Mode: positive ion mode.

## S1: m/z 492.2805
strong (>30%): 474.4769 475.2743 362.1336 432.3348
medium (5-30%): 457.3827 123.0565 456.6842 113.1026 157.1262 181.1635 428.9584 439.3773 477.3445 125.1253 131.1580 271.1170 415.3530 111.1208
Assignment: The ion is C23H42NO10+. A better scan would help confirm this. Eluted at 1.4 min.

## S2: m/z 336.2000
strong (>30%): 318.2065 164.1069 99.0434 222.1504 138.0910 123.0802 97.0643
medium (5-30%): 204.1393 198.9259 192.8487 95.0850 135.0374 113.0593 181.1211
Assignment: Low-mass fragments fit 164.1069 C10H14NO+, 95.0850 C7H11+. No formula scored well. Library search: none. Eluted at 0.8 min.

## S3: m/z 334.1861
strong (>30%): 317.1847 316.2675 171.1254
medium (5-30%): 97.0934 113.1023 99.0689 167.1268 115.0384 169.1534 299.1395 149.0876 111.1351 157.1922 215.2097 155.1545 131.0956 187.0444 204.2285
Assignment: Low-mass fragments fit 155.1545 C9H19N2+, 115.0384 C5H7O3+. No formula scored well. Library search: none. Eluted at 1.2 min.

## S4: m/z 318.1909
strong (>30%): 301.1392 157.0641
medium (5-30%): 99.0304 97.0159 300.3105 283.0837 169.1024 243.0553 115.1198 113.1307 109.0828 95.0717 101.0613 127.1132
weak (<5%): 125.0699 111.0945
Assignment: The ion is C15H28NO6+. A better scan would help confirm this. Some main peaks are unassigned, so the spectrum may be mixed. Eluted at 1.2 min.

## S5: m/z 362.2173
strong (>30%): 345.2134
medium (5-30%): 344.2699 115.0943 157.1646 97.1268 101.0962 [C6H13O+] 113.1480 232.1800 295.3466 327.2414 123.0482 111.1500 302.3644
weak (<5%): 215.2380 [C14H31O+] 95.0832 181.1959 [C13H25+]
Assignment: The ion is C17H32NO7+. A better scan would help confirm this. (p = 0.95). Eluted at 1.1 min.

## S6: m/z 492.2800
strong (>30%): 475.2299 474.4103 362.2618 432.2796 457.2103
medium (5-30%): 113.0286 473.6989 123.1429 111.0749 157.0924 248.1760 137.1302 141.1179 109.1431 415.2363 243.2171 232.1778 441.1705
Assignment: The ion is C23H42NO10+. A better scan would help confirm this. Some main peaks are unassigned, so the spectrum may be mixed. Eluted at 1.1 min.

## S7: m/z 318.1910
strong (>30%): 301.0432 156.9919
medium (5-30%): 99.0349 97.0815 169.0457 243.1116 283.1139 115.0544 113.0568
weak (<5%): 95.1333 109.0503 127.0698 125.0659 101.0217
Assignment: The ion is C15H28NO6+. A better scan would help confirm this. Some main peaks are unassigned, so the spectrum may be mixed. Eluted at 0.8 min.

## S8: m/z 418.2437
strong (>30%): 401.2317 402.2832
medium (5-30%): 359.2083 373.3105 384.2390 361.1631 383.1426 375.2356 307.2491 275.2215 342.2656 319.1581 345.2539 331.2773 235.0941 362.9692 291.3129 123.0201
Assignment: Tentative composition C20H36NO8+. A better scan would help confirm this. Some main peaks are unassigned, so the spectrum may be mixed. Eluted at 0.9 min.

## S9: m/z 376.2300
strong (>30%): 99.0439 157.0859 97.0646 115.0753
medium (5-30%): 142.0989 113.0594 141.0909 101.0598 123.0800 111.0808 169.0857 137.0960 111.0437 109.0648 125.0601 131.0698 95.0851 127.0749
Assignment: Ranked ion formulas (unconfirmed): C16H35NNaO7+ (score 0.71, explains 97%). If right, neutral C16H35NO7, [M+Na]+. If C16H35NNaO7+: fragment formulas: 169.0857 C9H13O3+, 157.0859 C8H13O3+, 141.0909 C8H13O2+, 137.0960 C9H13O+, 131.0698 C6H11O3+, 127.0749 C7H11O2+, 125.0601 C7H9O2+, 123.0800 C8H11O+, 115.0753 C6H11O2+, 113.0594 C6H9O2+, 111.0808 C7H11O+, 111.0437 C6H7O2+, 109.0648 C7H9O+, 101.0598 C5H9O2+, 99.0439 C5H7O2+, 97.0646 C6H9O+, 95.0851 C7H11+. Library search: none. Eluted at 1.2 min.

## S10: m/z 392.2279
strong (>30%): 99.0439 [C5H7O2+] 113.0596 [C6H9O2+] 97.0647 [C6H9O+] 115.0756 [C6H11O2+] 111.0802 [C7H11O+] 131.0706 [C6H11O3+] 101.0595 [C5H9O2+] 127.0753 [C7H11O2+]
medium (5-30%): 123.0803 [C8H11O+] 157.0862 [C8H13O3+] 374.2349 109.0648 [C7H9O+] 95.0495 [C6H7O+] 141.0917 [C8H13O2+] 137.0962 [C9H13O+] 149.0240 [C8H5O3+] 125.0596 [C7H9O2+] 99.0807 [C6H11O+]
Assignment: Tentative composition C18H34NO8+. (p = 0.64). Eluted at 1.2 min.

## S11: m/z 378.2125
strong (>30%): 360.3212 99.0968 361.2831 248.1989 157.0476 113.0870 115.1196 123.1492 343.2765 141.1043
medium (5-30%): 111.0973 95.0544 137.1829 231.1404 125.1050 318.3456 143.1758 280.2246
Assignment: The ion is C17H32NO8+. A better scan would help confirm this. Some main peaks are unassigned, so the spectrum may be mixed. Eluted at 0.9 min.

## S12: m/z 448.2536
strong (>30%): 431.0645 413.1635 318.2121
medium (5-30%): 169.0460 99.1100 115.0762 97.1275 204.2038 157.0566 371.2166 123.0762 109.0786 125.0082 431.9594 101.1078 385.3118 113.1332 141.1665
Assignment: Low-mass fragments fit 113.1332 C8H17+, 101.1078 C5H13N2+. No formula scored well. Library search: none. Eluted at 1.5 min.

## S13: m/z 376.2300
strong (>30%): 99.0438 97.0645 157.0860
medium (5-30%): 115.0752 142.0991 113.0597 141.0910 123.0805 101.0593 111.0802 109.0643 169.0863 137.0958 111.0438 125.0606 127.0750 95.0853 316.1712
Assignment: Ranked ion formulas (unconfirmed): C16H35NNaO7+ (score 0.73, explains 88%). If right, neutral C16H35NO7, [M+Na]+. If C16H35NNaO7+: assigned ions: 169.0863 C9H13O3+, 157.0860 C8H13O3+, 141.0910 C8H13O2+, 137.0958 C9H13O+, 127.0750 C7H11O2+, 125.0606 C7H9O2+, 123.0805 C8H11O+, 115.0752 C6H11O2+, 113.0597 C6H9O2+, 111.0802 C7H11O+, 111.0438 C6H7O2+, 109.0643 C7H9O+, 101.0593 C5H9O2+, 99.0438 C5H7O2+, 97.0645 C6H9O+, 95.0853 C7H11+. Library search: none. Eluted at 1.4 min.

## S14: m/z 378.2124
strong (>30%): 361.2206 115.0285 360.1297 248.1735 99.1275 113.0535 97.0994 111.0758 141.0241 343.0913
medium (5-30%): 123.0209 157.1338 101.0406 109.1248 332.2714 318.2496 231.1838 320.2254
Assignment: Tentative composition C17H32NO8+. A better scan would help confirm this. Some main peaks are unassigned, so the spectrum may be mixed. Eluted at 1.3 min.

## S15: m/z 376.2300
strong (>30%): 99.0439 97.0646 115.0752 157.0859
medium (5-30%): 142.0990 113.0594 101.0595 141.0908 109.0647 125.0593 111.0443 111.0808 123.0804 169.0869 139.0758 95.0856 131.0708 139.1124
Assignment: Ranked ion formulas (unconfirmed): C16H35NNaO7+ (score 0.64, explains 97%); C22H34NO2S+ (score 0.35, explains 83%). If right, neutral C16H35NO7, [M+Na]+. If C16H35NNaO7+: fragment formulas: 169.0869 C9H13O3+, 157.0859 C8H13O3+, 141.0908 C8H13O2+, 139.1124 C9H15O+, 139.0758 C8H11O2+, 131.0708 C6H11O3+, 125.0593 C7H9O2+, 123.0804 C8H11O+, 115.0752 C6H11O2+, 113.0594 C6H9O2+, 111.0808 C7H11O+, 111.0443 C6H7O2+, 109.0647 C7H9O+, 101.0595 C5H9O2+, 99.0439 C5H7O2+, 97.0646 C6H9O+, 95.0856 C7H11+. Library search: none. Eluted at 1.0 min.

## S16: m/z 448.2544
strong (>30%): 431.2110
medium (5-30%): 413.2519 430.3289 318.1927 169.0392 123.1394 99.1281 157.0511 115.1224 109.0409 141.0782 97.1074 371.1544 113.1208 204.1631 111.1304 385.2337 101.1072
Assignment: Low-mass fragments fit 157.0511 C8H5N4+, 101.1072 C5H13N2+. No formula scored well. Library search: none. Eluted at 0.9 min.

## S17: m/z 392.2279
strong (>30%): 99.0438 [C5H7O2+] 97.0645 [C6H9O+] 113.0595 [C6H9O2+] 115.0754 [C6H11O2+] 101.0595 [C5H9O2+] 131.0705 [C6H11O3+] 157.0863 [C8H13O3+]
medium (5-30%): 141.0924 123.0805 [C8H11O+] 111.0803 [C7H11O+] 127.0761 [C7H11O2+] 109.0647 [C7H9O+] 169.0866 [C9H13O3+] 125.0584 227.9538 153.0915 [C9H13O2+] 255.0138 332.6679
Assignment: Tentative composition C18H34NO8+. (p = 0.64). Eluted at 1.4 min.

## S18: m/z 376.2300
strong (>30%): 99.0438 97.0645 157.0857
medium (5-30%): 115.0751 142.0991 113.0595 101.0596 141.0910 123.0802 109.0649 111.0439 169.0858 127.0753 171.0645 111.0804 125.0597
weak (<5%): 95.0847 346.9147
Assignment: Ranked ion formulas (unconfirmed): C16H35NNaO7+ (score 0.70, explains 86%). If right, neutral C16H35NO7, [M+Na]+. If C16H35NNaO7+: assigned ions: 171.0645 C8H11O4+, 169.0858 C9H13O3+, 157.0857 C8H13O3+, 141.0910 C8H13O2+, 127.0753 C7H11O2+, 125.0597 C7H9O2+, 123.0802 C8H11O+, 115.0751 C6H11O2+, 113.0595 C6H9O2+, 111.0804 C7H11O+, 111.0439 C6H7O2+, 109.0649 C7H9O+, 101.0596 C5H9O2+, 99.0438 C5H7O2+, 97.0645 C6H9O+, 95.0847 C7H11+. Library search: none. Eluted at 0.8 min.

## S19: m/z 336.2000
strong (>30%): 318.2064 115.0754 [C6H11O2+] 123.0809 [C8H11O+] 97.0643 [C6H9O+] 99.0437 [C5H7O2+] 101.0591 [C5H9O2+] 131.0702 [C6H11O3+] 305.0786 319.2083 188.1073 [C12H14NO+] 111.0811 [C7H11O+] 222.1488 [C13H20NO2+] 196.9255 258.7698
medium (5-30%): 263.7243 178.1162
Assignment: Tentative composition C15H30NO7+. Another ion of the same compound would help confirm this. (p = 0.65). Eluted at 1.3 min.

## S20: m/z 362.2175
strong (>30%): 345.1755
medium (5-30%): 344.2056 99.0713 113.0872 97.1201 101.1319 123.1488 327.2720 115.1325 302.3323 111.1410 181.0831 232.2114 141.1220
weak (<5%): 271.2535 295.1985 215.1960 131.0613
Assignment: The ion is C17H32NO7+. A better scan would help confirm this. Eluted at 1.0 min.

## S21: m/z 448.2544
strong (>30%): 97.0645 [C6H9O+] 115.0751 [C6H11O2+] 169.0861 [C9H13O3+] 99.0438 [C5H7O2+] 113.0596 [C6H9O2+] 123.0802 [C8H11O+] 109.0648 [C7H9O+]
medium (5-30%): 101.0595 [C5H9O2+] 131.0703 [C6H11O3+] 111.0802 [C7H11O+] 125.0596 [C7H9O2+] 141.0908 [C8H13O2+] 157.0859 [C8H13O3+] 95.0851 [C7H11+] 204.1229 [C9H18NO4+] 137.0964 [C9H13O+] 111.0440 [C6H7O2+] 187.0967 [C9H15O4+]
Assignment: Tentative composition C21H38NO9+. (p = 0.59). Eluted at 0.9 min.

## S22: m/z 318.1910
strong (>30%): 99.0439 [C5H7O2+] 97.0645 [C6H9O+] 157.0859 [C8H13O3+] 115.0752 [C6H11O2+]
medium (5-30%): 101.0595 [C5H9O2+] 113.0596 [C6H9O2+] 123.0807 [C8H11O+] 318.1910 [C15H28NO6+ precursor] 111.0443 [C6H7O2+] 141.0911 [C8H13O2+] 95.0854 [C7H11+] 109.0645 [C7H9O+] 125.0600 [C7H9O2+] 145.0503 [C6H9O4+] 127.0759 [C7H11O2+] 137.0961 [C9H13O+] 169.0868 [C9H13O3+]
weak (<5%): 109.1007 [C8H13+]
Assignment: C15H28NO6+; most likely C15H24O6 as [M+NH4]+. No structure assigned. (p = 0.88). Eluted at 0.8 min.
Structure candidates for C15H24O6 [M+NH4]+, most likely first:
- CC=COC1C(C2COC(C)(C)O2)OC2OC(C)(C)OC21, p=0.11
- something else, p=0.89

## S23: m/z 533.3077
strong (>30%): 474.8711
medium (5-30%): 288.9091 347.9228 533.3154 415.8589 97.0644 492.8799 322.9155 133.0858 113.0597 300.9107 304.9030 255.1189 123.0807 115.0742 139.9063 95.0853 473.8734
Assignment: Low-mass fragments fit 133.0858 C6H13O3+, 123.0807 C8H11O+, 113.0597 C6H9O2+, 95.0853 C7H11+. No formula scored well. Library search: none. Eluted at 0.9 min.

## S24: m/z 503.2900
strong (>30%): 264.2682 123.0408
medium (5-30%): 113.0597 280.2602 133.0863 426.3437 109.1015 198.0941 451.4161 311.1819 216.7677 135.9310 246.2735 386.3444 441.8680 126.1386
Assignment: Low-mass fragments fit 133.0863 C6H13O3+, 113.0597 C6H9O2+, 109.1015 C8H13+. Often a marker: 133.0863 (polyethylene glycol unit); isomers are possible. No formula scored well. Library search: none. Eluted at 1.5 min.

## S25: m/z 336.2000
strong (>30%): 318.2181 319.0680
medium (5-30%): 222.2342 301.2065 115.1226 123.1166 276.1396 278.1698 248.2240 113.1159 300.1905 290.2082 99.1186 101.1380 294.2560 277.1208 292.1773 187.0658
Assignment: Low-mass fragments fit 123.1166 C9H15+, 115.1226 C6H15N2+. No formula scored well. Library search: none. Eluted at 1.1 min.

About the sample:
Mass spectrometer: LTQ Velos ETD
Method: LC-MS/MS lipidomics, positive mode
Run type: pooled QC
Project: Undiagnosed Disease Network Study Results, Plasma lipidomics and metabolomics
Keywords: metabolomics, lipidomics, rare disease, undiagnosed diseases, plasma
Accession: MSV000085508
